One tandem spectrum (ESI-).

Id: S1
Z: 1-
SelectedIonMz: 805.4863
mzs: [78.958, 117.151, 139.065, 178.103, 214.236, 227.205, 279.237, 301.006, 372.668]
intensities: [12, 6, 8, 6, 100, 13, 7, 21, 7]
Ion formula probably C41H74O13P-. Some main peaks are unassigned, so the spectrum may be mixed. Retention time: 500 s. Energy setting: 40.

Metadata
Organism: Triticum aestivum
Acquired on: Thermo Q Exactive HF-X Orbitrap
Preparation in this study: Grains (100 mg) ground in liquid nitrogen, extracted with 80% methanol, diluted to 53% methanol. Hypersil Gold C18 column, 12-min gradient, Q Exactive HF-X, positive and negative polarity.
Extract: 80% methanol
Method: negative polarity, C18
Material: grain
Strain: Zhengmai 7698
Sample: chromatography: Reversed phase; Thermo Hypersil GOLD C18 (100 x 2.1mm, 1.9um)
Study: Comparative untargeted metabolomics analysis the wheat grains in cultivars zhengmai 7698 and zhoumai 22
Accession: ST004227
